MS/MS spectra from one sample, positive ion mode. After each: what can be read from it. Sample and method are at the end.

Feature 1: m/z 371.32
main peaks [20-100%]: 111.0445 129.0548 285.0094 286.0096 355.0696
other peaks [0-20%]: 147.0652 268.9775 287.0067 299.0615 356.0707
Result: Likely siloxane background ion. A better scan would help confirm this. (p = 0.93). RT = 3775 s

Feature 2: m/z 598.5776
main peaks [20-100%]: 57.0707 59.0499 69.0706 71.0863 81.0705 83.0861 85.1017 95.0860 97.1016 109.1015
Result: Small ions: 109.1015 C8H13+, 97.1016 C7H13+, 95.0860 C7H11+, 85.1017 C6H13+, 83.0861 C6H11+, 81.0705 C6H9+, 71.0863 C5H11+, 69.0706 C5H9+, 59.0499 C3H7O+, 57.0707 C4H9+. RT = 3780 s

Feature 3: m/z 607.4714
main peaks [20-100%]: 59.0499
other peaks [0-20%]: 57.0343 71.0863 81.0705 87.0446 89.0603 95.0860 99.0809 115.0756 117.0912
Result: Small ions: 117.0912 C6H13O2+, 115.0756 C6H11O2+, 99.0809 C6H11O+, 95.0860 C7H11+, 89.0603 C4H9O2+, 87.0446 C4H7O2+, 81.0705 C6H9+, 71.0863 C5H11+, 59.0499 C3H7O+, 57.0343 C3H5O+. RT = 3793 s

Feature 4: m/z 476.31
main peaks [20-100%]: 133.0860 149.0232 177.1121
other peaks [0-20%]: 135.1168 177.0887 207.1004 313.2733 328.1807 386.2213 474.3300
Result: Small ions: 135.1168 C10H15+. RT = 3775 s

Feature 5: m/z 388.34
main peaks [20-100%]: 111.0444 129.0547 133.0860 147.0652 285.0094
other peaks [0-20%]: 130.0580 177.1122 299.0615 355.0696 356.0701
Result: Small ions: 129.0547 C6H9O3+, 111.0444 C6H7O2+. RT = 3782 s

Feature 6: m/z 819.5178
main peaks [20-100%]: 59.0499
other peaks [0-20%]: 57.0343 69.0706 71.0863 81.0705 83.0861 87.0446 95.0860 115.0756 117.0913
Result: Small ions: 117.0913 C6H13O2+, 115.0756 C6H11O2+, 95.0860 C7H11+, 87.0446 C4H7O2+, 83.0861 C6H11+, 81.0705 C6H9+, 71.0863 C5H11+, 69.0706 C5H9+, 59.0499 C3H7O+, 57.0343 C3H5O+. RT = 3794 s

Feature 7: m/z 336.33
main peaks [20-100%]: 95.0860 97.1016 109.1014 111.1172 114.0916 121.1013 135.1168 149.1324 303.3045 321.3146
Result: Small ions: 135.1168 C10H15+, 121.1013 C9H13+, 114.0916 C6H12NO+, 111.1172 C8H15+, 109.1014 C8H13+, 97.1016 C7H13+, 95.0860 C7H11+. RT = 3785 s

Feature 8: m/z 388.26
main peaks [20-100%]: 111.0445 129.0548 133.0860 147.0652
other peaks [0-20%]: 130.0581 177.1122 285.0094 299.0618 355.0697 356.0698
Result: Small ions: 129.0548 C6H9O3+, 111.0445 C6H7O2+. RT = 3774 s

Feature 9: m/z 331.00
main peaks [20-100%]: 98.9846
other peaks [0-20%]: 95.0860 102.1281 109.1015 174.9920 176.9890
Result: Small ions: 102.1281 C6H16N+, 95.0860 C7H11+. RT = 3793 s

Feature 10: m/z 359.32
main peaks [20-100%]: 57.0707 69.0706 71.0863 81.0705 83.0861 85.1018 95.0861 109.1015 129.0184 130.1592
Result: Small ions: 130.1592 C8H20N+, 109.1015 C8H13+, 95.0861 C7H11+, 85.1018 C6H13+, 83.0861 C6H11+, 81.0705 C6H9+, 71.0863 C5H11+, 69.0706 C5H9+, 57.0707 C4H9+. RT = 3776 s

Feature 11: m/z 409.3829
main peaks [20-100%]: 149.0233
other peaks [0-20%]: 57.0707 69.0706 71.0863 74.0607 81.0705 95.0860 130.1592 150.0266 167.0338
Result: Small ions: 130.1592 C8H20N+, 74.0607 C3H8NO+, 71.0863 C5H11+, 57.0707 C4H9+. RT = 3774 s

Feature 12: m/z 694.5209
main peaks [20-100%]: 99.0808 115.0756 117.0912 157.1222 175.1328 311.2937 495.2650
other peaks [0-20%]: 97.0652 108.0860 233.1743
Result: Small ions: 117.0912 C6H13O2+, 115.0756 C6H11O2+, 99.0808 C6H11O+, 97.0652 C6H9O+. RT = 3780 s

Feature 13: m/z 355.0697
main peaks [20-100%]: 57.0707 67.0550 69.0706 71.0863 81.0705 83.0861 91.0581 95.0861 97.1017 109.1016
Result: Small ions: 109.1016 C8H13+, 97.1017 C7H13+, 95.0861 C7H11+, 83.0861 C6H11+, 81.0705 C6H9+, 71.0863 C5H11+, 69.0706 C5H9+, 67.0550 C5H7+, 57.0707 C4H9+. RT = 3786 s

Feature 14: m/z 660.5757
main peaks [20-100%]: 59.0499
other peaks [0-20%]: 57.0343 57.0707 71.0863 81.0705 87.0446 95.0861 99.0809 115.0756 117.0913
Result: Small ions: 117.0913 C6H13O2+, 115.0756 C6H11O2+, 99.0809 C6H11O+, 95.0861 C7H11+, 87.0446 C4H7O2+, 81.0705 C6H9+, 71.0863 C5H11+, 59.0499 C3H7O+, 57.0707 C4H9+, 57.0343 C3H5O+. RT = 3793 s

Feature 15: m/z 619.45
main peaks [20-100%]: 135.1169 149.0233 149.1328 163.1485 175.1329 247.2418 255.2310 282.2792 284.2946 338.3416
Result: Small ions: 163.1485 C12H19+, 149.1328 C11H17+, 135.1169 C10H15+. RT = 3785 s

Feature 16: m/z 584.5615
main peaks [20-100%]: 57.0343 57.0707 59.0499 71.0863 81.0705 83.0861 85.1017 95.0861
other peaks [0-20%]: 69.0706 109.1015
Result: Small ions: 109.1015 C8H13+, 95.0861 C7H11+, 85.1017 C6H13+, 83.0861 C6H11+, 81.0705 C6H9+, 71.0863 C5H11+, 69.0706 C5H9+, 59.0499 C3H7O+, 57.0707 C4H9+, 57.0343 C3H5O+. RT = 3787 s

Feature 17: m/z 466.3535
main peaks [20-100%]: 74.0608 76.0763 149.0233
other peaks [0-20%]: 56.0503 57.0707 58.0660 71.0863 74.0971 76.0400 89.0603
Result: Small ions: 76.0763 C3H10NO+, 76.0400 C2H6NO2+, 74.0971 C4H12N+, 74.0608 C3H8NO+, 71.0863 C5H11+, 58.0660 C3H8N+, 57.0707 C4H9+. RT = 3776 s

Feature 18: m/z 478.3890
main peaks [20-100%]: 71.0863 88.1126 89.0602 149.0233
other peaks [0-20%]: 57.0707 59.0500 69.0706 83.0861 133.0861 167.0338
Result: Small ions: 133.0861 C6H13O3+, 89.0602 C4H9O2+, 88.1126 C5H14N+, 83.0861 C6H11+, 71.0863 C5H11+, 69.0706 C5H9+, 59.0500 C3H7O+, 57.0707 C4H9+. RT = 3795 s

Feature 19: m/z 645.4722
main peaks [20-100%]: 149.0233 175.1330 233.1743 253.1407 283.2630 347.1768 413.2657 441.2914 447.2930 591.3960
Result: Not annotated. RT = 3773 s

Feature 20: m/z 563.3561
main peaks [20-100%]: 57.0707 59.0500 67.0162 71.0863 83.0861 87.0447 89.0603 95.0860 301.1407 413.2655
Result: Small ions: 95.0860 C7H11+, 89.0603 C4H9O2+, 87.0447 C4H7O2+, 83.0861 C6H11+, 71.0863 C5H11+, 59.0500 C3H7O+, 57.0707 C4H9+. RT = 3794 s

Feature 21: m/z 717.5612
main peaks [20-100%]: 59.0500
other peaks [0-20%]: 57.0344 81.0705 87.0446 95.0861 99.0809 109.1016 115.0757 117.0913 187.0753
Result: Small ions: 117.0913 C6H13O2+, 115.0757 C6H11O2+, 109.1016 C8H13+, 99.0809 C6H11O+, 95.0861 C7H11+, 87.0446 C4H7O2+, 81.0705 C6H9+, 59.0500 C3H7O+. RT = 3787 s

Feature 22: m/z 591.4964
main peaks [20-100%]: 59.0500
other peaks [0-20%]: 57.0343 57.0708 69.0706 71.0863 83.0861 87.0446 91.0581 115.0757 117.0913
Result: Small ions: 117.0913 C6H13O2+, 115.0757 C6H11O2+, 87.0446 C4H7O2+, 83.0861 C6H11+, 71.0863 C5H11+, 69.0706 C5H9+, 59.0500 C3H7O+, 57.0343 C3H5O+. RT = 3793 s

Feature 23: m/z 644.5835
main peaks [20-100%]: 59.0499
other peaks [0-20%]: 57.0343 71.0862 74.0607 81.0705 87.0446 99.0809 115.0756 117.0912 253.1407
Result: Small ions: 117.0912 C6H13O2+, 115.0756 C6H11O2+, 99.0809 C6H11O+, 87.0446 C4H7O2+, 81.0705 C6H9+, 74.0607 C3H8NO+, 71.0862 C5H11+, 59.0499 C3H7O+, 57.0343 C3H5O+. RT = 3793 s

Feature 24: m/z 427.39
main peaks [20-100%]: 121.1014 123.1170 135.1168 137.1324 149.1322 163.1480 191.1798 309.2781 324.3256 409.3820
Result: Small ions: 135.1168 C10H15+, 123.1170 C9H15+, 121.1014 C9H13+. RT = 3794 s

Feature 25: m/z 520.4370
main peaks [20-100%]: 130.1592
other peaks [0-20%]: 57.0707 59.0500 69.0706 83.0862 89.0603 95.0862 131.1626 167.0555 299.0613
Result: Small ions: 130.1592 C8H20N+, 95.0862 C7H11+, 89.0603 C4H9O2+, 83.0862 C6H11+, 69.0706 C5H9+, 59.0500 C3H7O+. RT = 3782 s

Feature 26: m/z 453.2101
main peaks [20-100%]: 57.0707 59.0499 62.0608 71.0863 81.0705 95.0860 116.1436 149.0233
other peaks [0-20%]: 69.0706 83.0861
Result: Small ions: 116.1436 C7H18N+, 95.0860 C7H11+, 83.0861 C6H11+, 81.0705 C6H9+, 71.0863 C5H11+, 69.0706 C5H9+, 62.0608 C2H8NO+, 59.0499 C3H7O+, 57.0707 C4H9+. RT = 3781 s

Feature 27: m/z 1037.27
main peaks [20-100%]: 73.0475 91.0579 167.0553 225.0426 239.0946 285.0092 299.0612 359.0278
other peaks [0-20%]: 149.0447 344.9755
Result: Likely siloxane background ion. (p = 0.95). RT = 3788 s

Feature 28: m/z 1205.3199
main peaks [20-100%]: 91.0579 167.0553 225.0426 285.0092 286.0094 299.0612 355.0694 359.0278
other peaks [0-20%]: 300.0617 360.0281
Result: Likely siloxane background ion. (p = 0.95). RT = 3796 s

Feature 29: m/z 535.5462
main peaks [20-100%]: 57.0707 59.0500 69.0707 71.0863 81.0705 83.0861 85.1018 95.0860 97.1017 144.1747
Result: Small ions: 144.1747 C9H22N+, 97.1017 C7H13+, 95.0860 C7H11+, 85.1018 C6H13+, 83.0861 C6H11+, 81.0705 C6H9+, 71.0863 C5H11+, 69.0707 C5H9+, 59.0500 C3H7O+, 57.0707 C4H9+. RT = 3777 s

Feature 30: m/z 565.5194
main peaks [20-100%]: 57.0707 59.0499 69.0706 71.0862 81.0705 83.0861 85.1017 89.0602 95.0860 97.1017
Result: Small ions: 97.1017 C7H13+, 95.0860 C7H11+, 89.0602 C4H9O2+, 85.1017 C6H13+, 83.0861 C6H11+, 81.0705 C6H9+, 71.0862 C5H11+, 69.0706 C5H9+, 59.0499 C3H7O+, 57.0707 C4H9+. RT = 3788 s

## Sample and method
Organism: Theonella swinhoei
Mass spectrometer: Q Exactive
Preparation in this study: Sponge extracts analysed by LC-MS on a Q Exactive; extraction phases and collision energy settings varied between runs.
Study: Theonella swinhoei (white chemotype)
